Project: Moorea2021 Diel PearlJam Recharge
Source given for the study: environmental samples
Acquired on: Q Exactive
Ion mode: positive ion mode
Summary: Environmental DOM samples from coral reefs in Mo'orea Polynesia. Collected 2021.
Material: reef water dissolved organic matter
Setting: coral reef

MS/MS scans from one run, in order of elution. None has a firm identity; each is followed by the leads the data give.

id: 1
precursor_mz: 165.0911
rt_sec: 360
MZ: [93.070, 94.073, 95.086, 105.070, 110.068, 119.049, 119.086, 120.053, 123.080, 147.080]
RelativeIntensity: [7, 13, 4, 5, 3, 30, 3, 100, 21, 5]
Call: Ion C10H13O2+, likely [M+H]+ of C10H12O2; structure open.

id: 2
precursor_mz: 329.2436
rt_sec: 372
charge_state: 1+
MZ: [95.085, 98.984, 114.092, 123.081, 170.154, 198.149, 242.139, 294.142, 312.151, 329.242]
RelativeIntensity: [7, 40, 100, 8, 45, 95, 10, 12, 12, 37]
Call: Tentative composition C17H33N2O4+.
Fragment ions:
- 329.242: C17H33N2O4+ (precursor)
- 242.139: C12H20NO4+ loss of C5H13N
- 198.149: C11H20NO2+ loss of C6H13NO2
- 170.154: C10H20NO+ loss of C7H13NO3
- 123.081: C8H11O+
- 114.092: C6H12NO+
- 95.085: C7H11+

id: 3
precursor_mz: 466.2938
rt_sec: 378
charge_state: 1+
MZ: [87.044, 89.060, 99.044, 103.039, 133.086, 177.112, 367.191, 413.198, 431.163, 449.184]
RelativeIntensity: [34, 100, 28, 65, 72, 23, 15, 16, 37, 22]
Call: Fragments with one fitting formula: 133.086 C6H13O3+, 103.039 C4H7O3+, 99.044 C5H7O2+, 89.060 C4H9O2+, 87.044 C4H7O2+. Ranked ion formulas (unconfirmed): C22H45NO7P+ (score 0.29, explains 56%). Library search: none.

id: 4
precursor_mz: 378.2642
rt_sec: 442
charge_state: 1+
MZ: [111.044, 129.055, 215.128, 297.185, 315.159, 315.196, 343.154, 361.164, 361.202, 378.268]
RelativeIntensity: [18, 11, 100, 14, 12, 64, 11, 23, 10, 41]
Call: Tentative composition C22H36NO4+.
Fragment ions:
- 378.268: C22H36NO4+ (precursor)
- 315.196: C20H27O3+ loss of C2H9NO
- 297.185: C20H25O2+ loss of C2H11NO2
- 215.128: C11H19O4+ loss of C11H17N
- 129.055: C6H9O3+
- 111.044: C6H7O2+

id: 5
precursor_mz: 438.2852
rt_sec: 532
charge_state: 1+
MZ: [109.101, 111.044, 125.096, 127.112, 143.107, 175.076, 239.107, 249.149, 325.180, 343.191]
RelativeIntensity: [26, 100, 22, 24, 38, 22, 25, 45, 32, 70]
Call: Tentative composition C24H40NO6+.
Fragment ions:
- 343.191: C21H27O4+ loss of C3H13NO2
- 325.180: C21H25O3+ loss of C3H15NO3
- 249.149: C15H21O3+ loss of C9H19NO3
- 239.107: C16H15O2+ loss of C8H25NO4
- 175.076: C11H11O2+
- 143.107: C8H15O2+
- 127.112: C8H15O+
- 125.096: C8H13O+
- 111.044: C6H7O2+
- 109.101: C8H13+

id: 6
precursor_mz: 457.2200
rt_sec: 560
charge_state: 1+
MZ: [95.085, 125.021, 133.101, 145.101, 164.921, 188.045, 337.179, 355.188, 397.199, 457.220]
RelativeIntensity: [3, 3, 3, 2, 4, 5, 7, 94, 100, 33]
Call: Tentative composition C24H34NaO7+.
Chance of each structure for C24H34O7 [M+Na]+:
- COC12C(O)CC3(C)C(CCC3(O)C(=O)COC(C)=O)C1CCC1=CC(=O)CCC12C 0.16
- none of these 0.84
Fragment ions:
- 457.220: C24H34NaO7+ (precursor)
- 397.199: C22H30NaO5+ loss of C2H4O2
- 355.188: C20H28NaO4+ loss of C4H6O3
- 337.179: C20H26NaO3+ loss of C4H8O4

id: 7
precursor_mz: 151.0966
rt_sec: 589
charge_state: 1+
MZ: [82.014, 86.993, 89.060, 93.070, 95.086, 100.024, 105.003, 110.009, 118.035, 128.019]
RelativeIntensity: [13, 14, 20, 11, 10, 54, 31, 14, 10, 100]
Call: The ion is C6H15O4+. Much of the strong signal is not assigned to this ion.

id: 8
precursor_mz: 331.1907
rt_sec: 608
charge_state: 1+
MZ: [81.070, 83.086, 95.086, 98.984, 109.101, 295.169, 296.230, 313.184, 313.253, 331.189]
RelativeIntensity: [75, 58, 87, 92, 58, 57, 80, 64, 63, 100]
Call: The ion is C20H27O4+.
Fragment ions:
- 331.189: C20H27O4+ (precursor)
- 295.169: C20H23O2+ loss of 2 H2O
- 109.101: C8H13+
- 95.086: C7H11+
- 83.086: C6H11+
- 81.070: C6H9+

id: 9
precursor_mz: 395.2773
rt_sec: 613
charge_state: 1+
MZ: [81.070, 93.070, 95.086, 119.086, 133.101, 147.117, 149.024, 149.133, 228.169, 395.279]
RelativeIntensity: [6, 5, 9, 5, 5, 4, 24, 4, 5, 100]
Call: Tentative composition C21H40NaO5+. This ion alone may not settle the call.
Fragment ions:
- 395.279: C21H40NaO5+ (precursor)
- 149.133: C11H17+
- 147.117: C11H15+
- 133.101: C10H13+
- 119.086: C9H11+
- 95.086: C7H11+
- 93.070: C7H9+
- 81.070: C6H9+

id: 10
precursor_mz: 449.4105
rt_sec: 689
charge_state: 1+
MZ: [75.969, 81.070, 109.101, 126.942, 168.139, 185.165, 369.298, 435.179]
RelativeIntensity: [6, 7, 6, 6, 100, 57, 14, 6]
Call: Tentative composition C28H53N2O2+.
Fragment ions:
- 185.165: C10H21N2O+
- 168.139: C10H18NO+
- 109.101: C8H13+
- 81.070: C6H9+
